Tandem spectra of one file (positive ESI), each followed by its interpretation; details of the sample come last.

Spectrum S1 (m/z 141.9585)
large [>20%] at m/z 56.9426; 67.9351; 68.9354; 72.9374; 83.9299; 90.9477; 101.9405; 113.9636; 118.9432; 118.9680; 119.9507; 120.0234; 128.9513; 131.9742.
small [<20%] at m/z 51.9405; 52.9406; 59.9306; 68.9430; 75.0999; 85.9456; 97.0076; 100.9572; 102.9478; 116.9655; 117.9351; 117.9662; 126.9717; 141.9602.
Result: Likely inorganic or metal-containing ion. It comes off at 0.0 min.

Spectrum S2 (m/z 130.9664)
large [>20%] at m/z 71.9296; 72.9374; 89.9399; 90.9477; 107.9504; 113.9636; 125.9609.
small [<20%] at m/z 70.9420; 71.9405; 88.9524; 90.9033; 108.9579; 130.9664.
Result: Likely inorganic or metal-containing ion. It comes off at 0.0 min.

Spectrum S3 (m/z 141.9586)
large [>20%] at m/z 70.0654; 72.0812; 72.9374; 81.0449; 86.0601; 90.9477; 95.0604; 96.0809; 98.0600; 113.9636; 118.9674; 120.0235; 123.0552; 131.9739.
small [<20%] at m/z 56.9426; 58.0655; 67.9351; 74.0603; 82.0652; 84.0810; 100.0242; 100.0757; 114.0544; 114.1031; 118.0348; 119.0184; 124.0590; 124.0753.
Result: Likely iron adduct ion: FeC3H4NO2+. This scan alone may not settle the call. It comes off at 0.4 min.

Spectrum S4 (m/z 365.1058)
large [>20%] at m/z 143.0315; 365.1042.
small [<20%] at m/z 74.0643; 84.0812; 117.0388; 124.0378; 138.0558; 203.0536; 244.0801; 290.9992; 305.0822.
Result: Precursor loses C6H10O5 to 203.0536. Fragments with one fitting formula: 84.0812 C5H10N+. Often a marker: 84.0812 (lysine or pipecolate immonium); isomers are possible. Formula: undetermined. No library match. It comes off at 0.5 min.

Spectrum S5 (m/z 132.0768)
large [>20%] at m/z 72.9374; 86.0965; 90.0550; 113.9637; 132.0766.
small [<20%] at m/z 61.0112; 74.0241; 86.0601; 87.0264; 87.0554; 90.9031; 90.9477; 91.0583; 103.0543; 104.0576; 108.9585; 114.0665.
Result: Fragment formulas: 90.0550 C3H8NO2+, 87.0554 C3H7N2O+. Likely Creatine, CN(CC(=O)O)C(=N)N (C4H9N3O2, [M+H]+). It comes off at 0.5 min.

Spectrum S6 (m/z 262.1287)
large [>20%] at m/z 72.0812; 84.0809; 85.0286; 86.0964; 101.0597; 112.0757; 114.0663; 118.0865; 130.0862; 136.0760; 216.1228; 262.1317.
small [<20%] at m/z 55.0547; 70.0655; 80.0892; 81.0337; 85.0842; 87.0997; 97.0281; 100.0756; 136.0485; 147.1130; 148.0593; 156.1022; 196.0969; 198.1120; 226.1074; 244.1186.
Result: Precursor loses H2O to 244.1186, CH2O2 to 216.1228, C5H8O4 to 130.0862, C6H8O6 to 86.0964. Fragments with one fitting formula: 130.0862 C6H12NO2+, 114.0663 C4H8N3O+, 86.0964 C5H12N+, 85.0286 C4H5O2+, 84.0809 C5H10N+. Often a marker: 86.0964 (leucine or isoleucine immonium), 84.0809 (lysine or pipecolate immonium); isomers are possible. Formula: undetermined. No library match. It comes off at 0.5 min.

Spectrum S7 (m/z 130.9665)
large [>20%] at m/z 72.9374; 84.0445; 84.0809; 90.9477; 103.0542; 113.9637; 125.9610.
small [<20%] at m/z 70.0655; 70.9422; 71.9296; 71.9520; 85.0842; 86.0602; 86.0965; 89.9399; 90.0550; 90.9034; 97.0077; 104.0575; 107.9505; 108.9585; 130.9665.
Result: Likely iron adduct ion: FeC2H5NO2+. It comes off at 0.5 min.

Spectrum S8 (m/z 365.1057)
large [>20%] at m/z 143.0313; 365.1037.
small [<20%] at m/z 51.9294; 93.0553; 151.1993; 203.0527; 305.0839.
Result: Precursor loses C2H4O2 to 305.0839, C6H10O5 to 203.0527. C12H22NaO11+; most likely C12H22O11 as [M+Na]+. No structure assigned. It comes off at 0.6 min.

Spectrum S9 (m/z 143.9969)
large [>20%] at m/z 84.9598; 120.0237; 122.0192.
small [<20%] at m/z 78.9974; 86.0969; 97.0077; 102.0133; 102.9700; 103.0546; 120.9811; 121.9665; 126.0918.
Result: Likely inorganic or metal-containing ion. This scan alone may not settle the call. It comes off at 0.7 min.

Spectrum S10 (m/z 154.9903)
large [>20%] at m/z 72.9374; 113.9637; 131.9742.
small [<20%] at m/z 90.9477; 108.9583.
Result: Likely inorganic or metal-containing ion. It comes off at 0.7 min.

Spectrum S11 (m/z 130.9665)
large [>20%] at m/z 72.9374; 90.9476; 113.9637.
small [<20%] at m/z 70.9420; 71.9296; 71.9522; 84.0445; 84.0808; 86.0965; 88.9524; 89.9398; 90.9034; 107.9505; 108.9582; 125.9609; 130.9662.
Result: Likely inorganic or metal-containing ion. It comes off at 0.7 min.

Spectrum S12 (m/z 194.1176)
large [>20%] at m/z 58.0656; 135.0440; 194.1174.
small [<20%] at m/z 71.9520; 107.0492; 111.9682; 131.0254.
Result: Precursor loses C3H9N to 135.0440. Main product ions: 135.0440 C8H7O2+, 107.0492 C7H7O+, 58.0656 C3H8N+. Tentatively (4-carboxyphenyl)methyl-trimethylazanium, C[N+](C)(C)Cc1ccc(C(=O)O)cc1 (C11H16NO2, [M]+). It comes off at 0.8 min.
Possible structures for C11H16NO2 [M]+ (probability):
(4-carboxyphenyl)methyl-trimethylazanium, C[N+](C)(C)Cc1ccc(C(=O)O)cc1 (0.58)
(3-carboxyphenyl)methyl-trimethylazanium, C[N+](C)(C)Cc1cccc(C(=O)O)c1 (0.06)
something else (0.36)

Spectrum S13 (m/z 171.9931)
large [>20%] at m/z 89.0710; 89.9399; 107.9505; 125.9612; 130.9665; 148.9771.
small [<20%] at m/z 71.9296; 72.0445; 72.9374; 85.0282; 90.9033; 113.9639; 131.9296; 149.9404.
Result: Likely inorganic or metal-containing ion. It comes off at 0.8 min.

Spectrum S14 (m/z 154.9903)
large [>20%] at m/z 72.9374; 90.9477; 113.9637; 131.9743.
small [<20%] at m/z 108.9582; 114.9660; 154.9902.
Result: Likely inorganic or metal-containing ion. It comes off at 0.9 min.

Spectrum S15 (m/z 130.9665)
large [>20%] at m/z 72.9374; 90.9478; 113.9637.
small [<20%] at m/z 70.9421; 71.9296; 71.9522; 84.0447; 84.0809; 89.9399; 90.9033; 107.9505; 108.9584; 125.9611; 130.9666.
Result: Likely inorganic or metal-containing ion. It comes off at 0.9 min.

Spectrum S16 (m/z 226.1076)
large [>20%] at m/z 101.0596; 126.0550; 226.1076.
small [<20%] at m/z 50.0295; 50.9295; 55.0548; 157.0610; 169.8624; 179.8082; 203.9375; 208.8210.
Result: Best ion formula, uncertain: C11H16NO4+. It comes off at 0.9 min.
Possible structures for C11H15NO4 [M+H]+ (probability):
5-(3-hydroxy-2-methyl-4-oxo-1-pyridinyl)pentanoic acid, Cc1c(O)c(=O)ccn1CCCCC(=O)O (0.35)
something else (0.65)

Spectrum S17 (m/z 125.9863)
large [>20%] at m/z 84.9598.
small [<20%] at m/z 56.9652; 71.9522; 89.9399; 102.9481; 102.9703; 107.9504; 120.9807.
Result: Likely inorganic or metal-containing ion. It comes off at 0.9 min.

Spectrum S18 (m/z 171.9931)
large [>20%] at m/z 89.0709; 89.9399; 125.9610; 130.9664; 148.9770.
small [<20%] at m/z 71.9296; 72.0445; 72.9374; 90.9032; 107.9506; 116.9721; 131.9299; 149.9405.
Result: Likely inorganic or metal-containing ion. It comes off at 1.0 min.

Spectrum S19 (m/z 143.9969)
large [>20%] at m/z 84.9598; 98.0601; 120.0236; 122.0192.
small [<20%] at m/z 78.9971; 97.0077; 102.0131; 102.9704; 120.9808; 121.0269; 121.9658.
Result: Likely inorganic or metal-containing ion. This scan alone may not settle the call. It comes off at 1.0 min.

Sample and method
Source: Rattus norvegicus
MS platform: Q Exactive
Setting: site NY
Extract: 50% MeOH
Material: cecum
Method: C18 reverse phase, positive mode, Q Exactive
Dataset: CMI - SEED - Cecum Metabolomics
MassIVE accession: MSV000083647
